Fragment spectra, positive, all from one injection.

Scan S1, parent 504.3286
{(504.326, 100) [C27H47NNaO6+ precursor]; (445.308, 17); (444.304, 54); (392.198, 16); (333.180, 7); (332.170, 13); (254.137, 18); (249.112, 16) [C14H17O4+]; (236.126, 58); (218.115, 11) [C11H17NNaO2+]; (208.132, 16); (190.121, 26); (164.112, 11); (163.108, 15) [C9H16NaO+]}
Call: C27H47NNaO6+; most likely C27H47NO6 as [M+Na]+. No structure assigned. A better scan would help confirm this. Estimated probability 0.89. It comes off at 458 s.

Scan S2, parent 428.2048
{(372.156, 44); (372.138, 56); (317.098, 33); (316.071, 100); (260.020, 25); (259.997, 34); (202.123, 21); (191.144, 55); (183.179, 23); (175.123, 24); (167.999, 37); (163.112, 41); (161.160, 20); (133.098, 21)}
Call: No formula scored well. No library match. It comes off at 517 s.

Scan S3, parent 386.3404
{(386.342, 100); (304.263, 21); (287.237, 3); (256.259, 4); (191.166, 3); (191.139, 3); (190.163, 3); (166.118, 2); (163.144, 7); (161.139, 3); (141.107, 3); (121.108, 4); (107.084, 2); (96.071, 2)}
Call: Tentative composition C26H44NO+. A better scan would help confirm this. It comes off at 500 s.

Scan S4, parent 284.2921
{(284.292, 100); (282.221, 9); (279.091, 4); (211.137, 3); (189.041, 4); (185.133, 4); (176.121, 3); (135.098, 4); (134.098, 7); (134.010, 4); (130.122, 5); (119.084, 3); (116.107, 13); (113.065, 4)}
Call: Tentative composition C18H38NO+. A better scan would help confirm this. It comes off at 458 s.

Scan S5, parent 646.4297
{(646.427, 100) [C35H61NNaO8+ precursor]; (586.418, 34); (535.293, 7); (534.289, 11); (475.309, 10) [C28H43O6+]; (474.257, 13); (422.186, 9); (363.161, 7); (362.146, 13); (280.156, 37) [C15H22NO4+]; (280.121, 7); (262.151, 16); (234.176, 10); (234.144, 16)}
Call: C35H61NNaO8+; most likely C35H61NO8 as [M+Na]+. No structure assigned. A better scan would help confirm this. Estimated probability 0.71. It comes off at 498 s.

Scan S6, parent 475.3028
{(473.224, 10); (363.272, 6); (328.239, 9); (327.230, 8) [C22H31O2+]; (316.325, 7); (313.266, 9); (312.058, 7); (265.192, 14); (255.214, 6); (211.142, 14); (201.921, 7); (185.114, 12); (173.131, 100) [C13H17+]; (139.074, 10) [C8H11O2+]}
Call: Tentative composition C28H43O6+. A better scan would help confirm this. Estimated probability 0.76. It comes off at 439 s.

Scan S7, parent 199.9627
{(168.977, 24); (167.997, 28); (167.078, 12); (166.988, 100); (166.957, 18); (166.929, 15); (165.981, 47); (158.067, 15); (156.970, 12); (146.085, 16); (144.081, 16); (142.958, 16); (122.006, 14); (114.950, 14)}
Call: Reads as inorganic or metal-containing ion. A better scan would help confirm this. Estimated probability 0.75. It comes off at 519 s.

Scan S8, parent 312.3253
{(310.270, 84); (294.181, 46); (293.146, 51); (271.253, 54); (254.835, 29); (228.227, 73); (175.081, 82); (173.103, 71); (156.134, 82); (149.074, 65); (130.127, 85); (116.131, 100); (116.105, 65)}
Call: Tentative composition C20H42NO+. A better scan would help confirm this. It comes off at 512 s.

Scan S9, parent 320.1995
{(225.126, 9) [C16H17O+ (loss of C6H9N)]; (180.066, 9); (174.941, 7); (159.060, 9); (159.045, 7); (150.048, 19); (147.124, 5); (147.076, 11); (147.050, 6); (138.977, 5); (107.039, 5); (106.070, 26); (105.069, 100) [C8H9+]; (103.051, 12)}
Call: Tentative composition C22H26NO+. A better scan would help confirm this. Estimated probability 0.81. It comes off at 408 s.

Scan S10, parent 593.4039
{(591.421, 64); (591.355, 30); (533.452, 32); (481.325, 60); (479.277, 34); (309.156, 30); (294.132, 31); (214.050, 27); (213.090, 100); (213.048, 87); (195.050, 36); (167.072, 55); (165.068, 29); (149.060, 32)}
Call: Composition C32H58NaO8+; not identified further. A better scan would help confirm this. It comes off at 524 s.

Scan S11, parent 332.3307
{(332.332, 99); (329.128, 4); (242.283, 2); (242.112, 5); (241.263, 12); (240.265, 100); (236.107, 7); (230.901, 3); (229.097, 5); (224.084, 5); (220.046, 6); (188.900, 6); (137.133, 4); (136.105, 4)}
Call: Composition C23H42N+; not identified further. Some main peaks are unassigned, so the spectrum may be mixed. It comes off at 394 s.

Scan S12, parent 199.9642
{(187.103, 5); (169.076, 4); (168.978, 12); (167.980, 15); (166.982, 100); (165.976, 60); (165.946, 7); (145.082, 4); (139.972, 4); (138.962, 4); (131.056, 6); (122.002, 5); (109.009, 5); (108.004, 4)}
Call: Tentative composition C7H6NS3+. A better scan would help confirm this. Some main peaks are unassigned, so the spectrum may be mixed. It comes off at 524 s.

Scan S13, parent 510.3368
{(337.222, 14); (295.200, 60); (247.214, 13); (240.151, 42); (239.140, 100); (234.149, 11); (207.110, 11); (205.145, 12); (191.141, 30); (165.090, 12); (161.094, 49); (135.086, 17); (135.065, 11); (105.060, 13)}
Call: Tentative composition C35H44NO2+. A better scan would help confirm this. Some main peaks are unassigned, so the spectrum may be mixed. It comes off at 454 s.

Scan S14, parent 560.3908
{(560.387, 100) [C31H55NNaO6+ precursor]; (558.375, 23); (501.369, 10); (500.369, 39) [C29H51NNaO4+ (loss of C2H4O2)]; (448.267, 29) [C23H39NNaO6+]; (446.236, 14); (388.239, 39); (305.172, 14); (276.118, 9) [C13H19NNaO4+]; (254.132, 23); (236.126, 27) [C11H19NNaO3+]; (208.130, 17) [C10H19NNaO2+]; (197.082, 16) [C10H13O4+]; (190.112, 10)}
Call: C31H55NNaO6+; most likely C31H55NO6 as [M+Na]+. No structure assigned. A better scan would help confirm this. Estimated probability 0.78. It comes off at 502 s.

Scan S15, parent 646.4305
{(646.423, 100) [C35H61NNaO8+ precursor]; (587.396, 11); (586.405, 34) [C33H57NNaO6+ (loss of C2H4O2)]; (534.286, 5); (526.383, 8); (474.275, 14); (414.252, 5) [C21H36NO7+]; (280.150, 19) [C13H23NNaO4+]; (262.141, 17) [C13H21NNaO3+]; (244.148, 5); (234.147, 9); (218.155, 8) [C14H20NO+]; (216.139, 8) [C14H18NO+]; (216.094, 5)}
Call: Tentative composition C35H61NNaO8+. Estimated probability 0.78. It comes off at 502 s.

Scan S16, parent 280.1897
{(280.192, 70) [C16H26NO3+ precursor]; (250.141, 3); (226.132, 3); (225.128, 17); (224.128, 100) [C12H18NO3+ (loss of C4H8)]; (224.086, 3); (195.092, 8); (194.080, 5) [C10H12NO3+ (loss of C6H14)]; (152.103, 6); (151.097, 3); (150.088, 6); (137.090, 3); (136.108, 4); (109.096, 5)}
Call: Tentative composition C16H26NO3+. A better scan would help confirm this. Estimated probability 0.90. It comes off at 361 s.
Candidates for C16H25NO3 [M+H]+, with the chance of each: Axomadol, COc1cccc(C2(O)CC(O)CCC2CN(C)C)c1 (0.11); other (0.89)

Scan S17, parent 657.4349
{(577.391, 9) [C37H53O5+ (loss of C2H8O3)]; (527.291, 21); (471.222, 30); (433.187, 12) [C23H29O8+]; (415.179, 25); (379.250, 22) [C22H35O5+]; (324.190, 13); (323.181, 90) [C25H23+]; (323.109, 8) [C23H15O2+]; (268.129, 10); (267.121, 100) [C14H19O5+]; (219.169, 17); (163.110, 16); (149.061, 11) [C9H9O2+]}
Call: Tentative composition C39H61O8+. Estimated probability 0.58. It comes off at 451 s.
Candidates for C39H60O8 [M+H]+, with the chance of each: CC(C)(C)c1cc(CCC(=O)OCC(CO)(CO)COC(=O)CCc2cc(C(C)(C)C)c(O)c(C(C)(C)C)c2)cc(C(C)(C)C)c1O (0.38); CC(C)(C)c1cc(CCC(=O)OCC(C)(COC(=O)CCc2cc(C(C)(C)C)c(O)c(C(C)(C)C)c2)C(O)O)cc(C(C)(C)C)c1O (0.11); other (0.51)

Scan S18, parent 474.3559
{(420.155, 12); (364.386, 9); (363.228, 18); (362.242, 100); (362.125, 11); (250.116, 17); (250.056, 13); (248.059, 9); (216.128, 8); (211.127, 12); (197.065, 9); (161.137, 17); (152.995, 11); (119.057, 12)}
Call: Tentative composition C27H49NNaO4+. Another ion of the same compound would help confirm this. Estimated probability 0.77. It comes off at 505 s.

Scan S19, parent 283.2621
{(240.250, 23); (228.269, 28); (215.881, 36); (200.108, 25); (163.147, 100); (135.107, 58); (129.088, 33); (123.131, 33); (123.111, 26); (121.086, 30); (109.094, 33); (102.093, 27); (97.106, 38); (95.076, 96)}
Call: Tentative composition C18H35O2+. A better scan would help confirm this. Some main peaks are unassigned, so the spectrum may be mixed. It comes off at 471 s.

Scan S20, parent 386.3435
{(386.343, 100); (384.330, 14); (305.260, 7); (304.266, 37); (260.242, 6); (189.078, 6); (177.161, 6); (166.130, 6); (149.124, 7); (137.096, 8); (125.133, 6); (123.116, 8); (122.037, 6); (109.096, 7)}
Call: Tentative composition C26H44NO+. A better scan would help confirm this. It comes off at 495 s.

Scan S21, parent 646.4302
{(587.435, 43); (587.377, 79); (586.395, 100); (534.301, 49) [C27H45NNaO8+]; (474.293, 60); (438.163, 43); (362.138, 41); (281.184, 30); (280.137, 50) [C11H22NO7+]; (262.134, 45); (241.085, 30); (234.185, 34) [C15H24NO+]; (234.128, 65) [C17H16N+]; (176.120, 37)}
Call: C35H61NNaO8+; most likely C35H61NO8 as [M+Na]+. No structure assigned. A better scan would help confirm this. Estimated probability 0.70. It comes off at 497 s.

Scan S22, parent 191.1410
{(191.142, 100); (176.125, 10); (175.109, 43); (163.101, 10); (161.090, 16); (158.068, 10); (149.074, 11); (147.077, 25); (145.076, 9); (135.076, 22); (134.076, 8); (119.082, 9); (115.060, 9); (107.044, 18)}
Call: Composition C13H19O+; not identified further. A better scan would help confirm this. Some main peaks are unassigned, so the spectrum may be mixed. It comes off at 411 s.

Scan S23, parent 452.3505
{(434.100, 10); (392.240, 10); (354.248, 19); (353.237, 100); (337.218, 8) [C23H29O2+]; (298.162, 15); (204.133, 15); (191.143, 14) [C13H19O+]; (189.143, 12); (188.987, 12); (171.113, 13); (133.087, 8); (131.068, 8); (100.105, 16)}
Call: Tentative composition C30H46NO2+. A better scan would help confirm this. Estimated probability 0.77. It comes off at 355 s.

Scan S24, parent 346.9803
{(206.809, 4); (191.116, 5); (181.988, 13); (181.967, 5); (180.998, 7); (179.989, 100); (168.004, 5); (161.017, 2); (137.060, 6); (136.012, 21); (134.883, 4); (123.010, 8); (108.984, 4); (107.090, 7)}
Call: Ranked ion formulas (unconfirmed): C10H7N2O10S+ 0.09. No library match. It comes off at 419 s.

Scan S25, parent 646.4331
{(646.427, 100) [C35H61NNaO8+ precursor]; (644.404, 15); (587.387, 11) [C33H56NaO7+ (loss of C2H5NO)]; (586.403, 42) [C33H57NNaO6+ (loss of C2H4O2)]; (534.306, 12) [C27H45NNaO8+]; (526.382, 9); (474.274, 10); (305.143, 10); (281.153, 8); (280.150, 20) [C13H23NNaO4+]; (262.140, 31) [C13H21NNaO3+]; (234.137, 18); (218.154, 15) [C14H20NO+]; (216.125, 10)}
Call: C35H61NNaO8+; most likely C35H61NO8 as [M+Na]+. No structure assigned. A better scan would help confirm this. Estimated probability 0.70. It comes off at 501 s.

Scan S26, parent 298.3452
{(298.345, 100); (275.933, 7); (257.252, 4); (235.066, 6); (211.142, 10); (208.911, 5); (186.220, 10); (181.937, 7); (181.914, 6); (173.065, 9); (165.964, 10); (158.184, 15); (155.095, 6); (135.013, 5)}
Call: Composition C20H44N+; not identified further. A better scan would help confirm this. It comes off at 382 s.

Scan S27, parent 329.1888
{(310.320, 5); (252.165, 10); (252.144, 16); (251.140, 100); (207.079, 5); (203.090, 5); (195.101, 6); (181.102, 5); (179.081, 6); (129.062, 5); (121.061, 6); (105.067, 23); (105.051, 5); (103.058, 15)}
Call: Ranked ion formulas (unconfirmed): C16H29N2O3S+ 0.22. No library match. It comes off at 449 s.

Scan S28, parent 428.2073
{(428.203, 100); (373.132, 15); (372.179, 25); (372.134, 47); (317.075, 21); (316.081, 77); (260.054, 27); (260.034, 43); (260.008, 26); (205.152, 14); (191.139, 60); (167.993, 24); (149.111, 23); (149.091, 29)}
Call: Composition C25H34NOS2+; not identified further. A better scan would help confirm this. It comes off at 517 s.

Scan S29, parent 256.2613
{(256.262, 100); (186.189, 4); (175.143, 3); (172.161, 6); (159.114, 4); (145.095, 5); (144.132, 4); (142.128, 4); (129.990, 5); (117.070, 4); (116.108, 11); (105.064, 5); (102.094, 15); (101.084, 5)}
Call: Tentative composition C16H34NO+. A better scan would help confirm this. It comes off at 431 s.

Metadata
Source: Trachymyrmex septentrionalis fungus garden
MS platform: maXis
Sample metadata: extract: dichloromethane-methanol 2:1; material: fungus garden; latitude and longitude as deposited: 34.39 N, 79.00 W; method: reverse phase C18, ESI positive, maXis Q-TOF
Title: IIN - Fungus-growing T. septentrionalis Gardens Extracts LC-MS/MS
Tags: Trachymyrmex septentrionalis, Fungus-growing ants
Accession: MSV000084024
